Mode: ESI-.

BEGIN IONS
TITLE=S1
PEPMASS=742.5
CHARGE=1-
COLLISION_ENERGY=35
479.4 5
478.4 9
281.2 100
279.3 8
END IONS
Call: Ion formula probably C41H77NO8P-. Elutes at 4926 s.

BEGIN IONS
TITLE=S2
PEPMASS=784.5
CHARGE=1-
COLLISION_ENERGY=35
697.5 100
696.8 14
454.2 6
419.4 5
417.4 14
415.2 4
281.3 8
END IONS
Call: Ion formula probably C42H75NO10P-. This scan alone may not settle the call. Elutes at 4944 s.

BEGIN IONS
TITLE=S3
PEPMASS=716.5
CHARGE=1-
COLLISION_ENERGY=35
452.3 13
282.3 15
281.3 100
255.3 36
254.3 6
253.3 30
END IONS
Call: Ion formula probably C39H75NO8P-. This scan alone may not settle the call. Elutes at 4955 s.

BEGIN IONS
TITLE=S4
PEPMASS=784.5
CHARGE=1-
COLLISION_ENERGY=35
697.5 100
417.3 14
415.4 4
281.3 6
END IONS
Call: Ion formula probably C42H75NO10P-. This scan alone may not settle the call. Elutes at 4923 s.

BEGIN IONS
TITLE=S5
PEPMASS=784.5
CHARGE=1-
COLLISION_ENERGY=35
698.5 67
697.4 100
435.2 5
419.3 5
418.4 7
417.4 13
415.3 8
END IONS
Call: Ion formula probably C42H75NO10P-. This scan alone may not settle the call. Elutes at 4939 s.

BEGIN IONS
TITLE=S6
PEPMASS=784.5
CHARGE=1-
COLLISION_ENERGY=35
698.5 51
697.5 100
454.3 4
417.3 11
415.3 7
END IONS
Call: Ion formula probably C42H75NO10P-. Elutes at 4933 s.

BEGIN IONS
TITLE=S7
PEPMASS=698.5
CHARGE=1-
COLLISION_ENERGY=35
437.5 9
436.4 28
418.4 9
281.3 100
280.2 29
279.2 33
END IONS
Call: Ion formula probably C39H73NO7P-. Elutes at 4918 s.

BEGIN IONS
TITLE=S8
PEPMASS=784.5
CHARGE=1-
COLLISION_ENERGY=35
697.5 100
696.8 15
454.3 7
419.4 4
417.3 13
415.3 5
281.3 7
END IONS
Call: Ion formula probably C42H75NO10P-. Elutes at 4950 s.

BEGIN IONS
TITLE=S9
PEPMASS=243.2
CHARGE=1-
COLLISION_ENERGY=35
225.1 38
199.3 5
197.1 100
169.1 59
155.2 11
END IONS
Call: Ion formula probably C14H27O3-. Elutes at 4920 s.

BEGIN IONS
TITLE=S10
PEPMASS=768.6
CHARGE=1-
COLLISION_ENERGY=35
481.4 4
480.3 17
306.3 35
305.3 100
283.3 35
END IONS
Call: Ion formula probably C43H79NO8P-. Elutes at 4958 s.

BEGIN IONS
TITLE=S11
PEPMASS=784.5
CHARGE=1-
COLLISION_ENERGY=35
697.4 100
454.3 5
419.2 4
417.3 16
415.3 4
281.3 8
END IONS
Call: Tentatively the lipid PS 36:3 (C42H76NO10P, [M-H]-). This scan alone may not settle the call. Elutes at 4946 s.

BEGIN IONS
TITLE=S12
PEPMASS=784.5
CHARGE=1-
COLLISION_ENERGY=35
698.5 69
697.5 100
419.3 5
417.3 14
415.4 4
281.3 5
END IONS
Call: Tentatively the lipid PS 36:3 (C42H76NO10P, [M-H]-). This scan alone may not settle the call. Elutes at 4959 s.

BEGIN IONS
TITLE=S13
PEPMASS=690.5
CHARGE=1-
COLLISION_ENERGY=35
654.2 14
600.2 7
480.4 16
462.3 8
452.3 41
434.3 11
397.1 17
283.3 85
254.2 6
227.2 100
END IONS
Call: Ion formula probably C37H73NO8P-. Elutes at 4941 s.

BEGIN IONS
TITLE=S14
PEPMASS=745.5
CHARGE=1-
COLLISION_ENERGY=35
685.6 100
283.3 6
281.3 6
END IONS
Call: Ion formula probably C40H78N2O8P-. Elutes at 4950 s.

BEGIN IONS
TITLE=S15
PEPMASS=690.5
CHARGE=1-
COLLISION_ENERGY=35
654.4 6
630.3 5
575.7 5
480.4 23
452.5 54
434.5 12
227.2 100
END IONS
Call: Ion formula probably C37H73NO8P-. Elutes at 4974 s.

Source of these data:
Listed for the study as a whole: food metagenome, blank sample
Mass spectrometer: LTQ-FT (Thermo Fisher Scientific)
Run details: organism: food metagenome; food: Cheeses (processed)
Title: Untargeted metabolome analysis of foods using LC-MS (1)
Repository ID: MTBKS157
